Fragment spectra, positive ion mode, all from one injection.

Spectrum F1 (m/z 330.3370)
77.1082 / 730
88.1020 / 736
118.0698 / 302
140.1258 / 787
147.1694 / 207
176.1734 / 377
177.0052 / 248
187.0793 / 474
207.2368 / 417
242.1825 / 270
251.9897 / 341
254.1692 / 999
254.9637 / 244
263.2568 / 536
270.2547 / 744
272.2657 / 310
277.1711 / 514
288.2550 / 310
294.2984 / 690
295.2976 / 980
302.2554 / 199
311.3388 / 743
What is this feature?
Tentative composition C20H44NO2+. Much of the strong signal is not assigned to this ion. Eluted at 8.4 min.

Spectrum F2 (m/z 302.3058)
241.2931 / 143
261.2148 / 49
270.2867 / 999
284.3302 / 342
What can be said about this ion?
Ion formula C18H40NO2+; adduct and structure open. Much of the strong signal is not assigned to this ion. Eluted at 8.5 min.

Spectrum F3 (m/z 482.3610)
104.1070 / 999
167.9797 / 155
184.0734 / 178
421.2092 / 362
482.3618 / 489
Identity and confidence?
Likely the lipid LPC O-16:0 (C24H52NO6P, [M+H]+). Eluted at 8.5 min.
Peak formulas, by exact mass: m/z 482.3618 precursor; m/z 184.0734 C5H15NO4P+; m/z 104.1070 C5H14NO+

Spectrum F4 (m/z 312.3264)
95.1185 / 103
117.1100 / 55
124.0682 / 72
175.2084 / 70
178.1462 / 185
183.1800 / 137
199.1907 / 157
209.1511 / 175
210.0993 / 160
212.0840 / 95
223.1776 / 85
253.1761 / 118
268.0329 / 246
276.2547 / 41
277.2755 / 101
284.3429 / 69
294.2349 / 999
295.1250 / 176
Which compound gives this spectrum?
Ion formula C20H42NO+; adduct and structure open. This scan alone may not settle the call. Much of the strong signal is not assigned to this ion. Eluted at 8.5 min.

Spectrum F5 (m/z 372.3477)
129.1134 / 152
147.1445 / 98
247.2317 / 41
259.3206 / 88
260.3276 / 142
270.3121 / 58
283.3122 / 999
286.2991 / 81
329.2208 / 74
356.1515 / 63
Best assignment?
Tentative composition C22H46NO3+. Much of the strong signal is not assigned to this ion. Eluted at 8.6 min.

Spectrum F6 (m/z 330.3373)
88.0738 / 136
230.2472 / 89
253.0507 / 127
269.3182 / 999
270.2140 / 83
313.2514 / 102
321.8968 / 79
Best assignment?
Tentative composition C20H44NO2+. Eluted at 8.6 min.

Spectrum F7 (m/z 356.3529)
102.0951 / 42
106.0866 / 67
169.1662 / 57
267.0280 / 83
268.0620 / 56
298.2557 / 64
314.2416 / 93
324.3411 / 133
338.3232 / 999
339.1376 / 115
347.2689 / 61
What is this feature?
Tentative composition C22H46NO2+. Much of the strong signal is not assigned to this ion. Eluted at 8.6 min.

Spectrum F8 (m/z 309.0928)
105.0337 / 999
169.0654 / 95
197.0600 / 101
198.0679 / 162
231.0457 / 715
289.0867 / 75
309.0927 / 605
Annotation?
Losses from the precursor: C6H6 to 231.0457. Candidate ion formulas, none certain: C19H14FO3+ 0.71. Under C19H14FO3+: assigned ions: 289.0867 C19H13O3+, 231.0457 C13H8FO3+, 197.0600 C13H9O2+, 105.0337 C7H5O+. Eluted at 8.6 min.

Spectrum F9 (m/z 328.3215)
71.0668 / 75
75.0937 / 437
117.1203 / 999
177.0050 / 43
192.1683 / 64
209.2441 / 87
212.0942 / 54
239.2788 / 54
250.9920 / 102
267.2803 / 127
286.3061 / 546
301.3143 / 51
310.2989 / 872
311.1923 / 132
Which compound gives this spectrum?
Tentative composition C20H42NO2+. Much of the strong signal is not assigned to this ion. Eluted at 8.6 min.

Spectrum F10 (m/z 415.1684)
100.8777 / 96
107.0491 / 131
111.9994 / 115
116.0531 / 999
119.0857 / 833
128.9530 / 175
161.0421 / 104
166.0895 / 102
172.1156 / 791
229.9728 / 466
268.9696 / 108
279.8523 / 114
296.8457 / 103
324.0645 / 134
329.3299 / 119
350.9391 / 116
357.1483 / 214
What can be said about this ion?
Tentative composition C22H27N2O4S+. Eluted at 8.7 min.
Peak formulas, by exact mass: m/z 172.1156 C9H18NS+; m/z 166.0895 C6H16NO2S+; m/z 161.0421 C10H9S+; m/z 119.0857 C9H11+; m/z 116.0531 C5H10NS+; m/z 107.0491 C7H7O+

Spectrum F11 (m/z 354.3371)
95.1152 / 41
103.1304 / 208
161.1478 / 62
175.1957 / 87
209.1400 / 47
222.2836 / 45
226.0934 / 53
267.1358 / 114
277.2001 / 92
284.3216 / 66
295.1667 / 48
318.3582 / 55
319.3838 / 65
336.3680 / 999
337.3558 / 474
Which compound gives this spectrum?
Tentative composition C22H44NO2+. Much of the strong signal is not assigned to this ion. Eluted at 8.7 min.

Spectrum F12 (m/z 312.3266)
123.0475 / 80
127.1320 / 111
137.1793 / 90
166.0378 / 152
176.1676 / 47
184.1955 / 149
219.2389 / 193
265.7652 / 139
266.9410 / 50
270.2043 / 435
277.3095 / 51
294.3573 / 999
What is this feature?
Tentative composition C20H42NO+. This scan alone may not settle the call. Much of the strong signal is not assigned to this ion. Eluted at 8.7 min.

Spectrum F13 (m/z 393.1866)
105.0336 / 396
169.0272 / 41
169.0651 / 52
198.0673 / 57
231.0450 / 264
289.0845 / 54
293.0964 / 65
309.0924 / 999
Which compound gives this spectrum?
Candidate ion formulas, none certain: C28H25O2+ 0.13. Eluted at 8.7 min.

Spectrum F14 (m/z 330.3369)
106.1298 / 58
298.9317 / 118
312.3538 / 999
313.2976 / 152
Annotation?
Tentative composition C20H44NO2+. Much of the strong signal is not assigned to this ion. Eluted at 8.8 min.

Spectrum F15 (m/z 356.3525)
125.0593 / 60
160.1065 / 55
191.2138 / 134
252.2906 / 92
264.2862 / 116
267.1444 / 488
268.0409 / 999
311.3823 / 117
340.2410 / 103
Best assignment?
Ion formula C22H46NO2+; adduct and structure open. Much of the strong signal is not assigned to this ion. Eluted at 8.8 min.

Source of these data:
Source: Homo sapiens
Acquired on: LTQ Orbitrap Velos
Preparation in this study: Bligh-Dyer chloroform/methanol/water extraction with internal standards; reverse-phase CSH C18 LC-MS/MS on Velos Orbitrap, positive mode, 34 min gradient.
Treatment: empty vector control (PLVX)
Time: 48 h
Material: cells
Strain: HEK293T
Dataset: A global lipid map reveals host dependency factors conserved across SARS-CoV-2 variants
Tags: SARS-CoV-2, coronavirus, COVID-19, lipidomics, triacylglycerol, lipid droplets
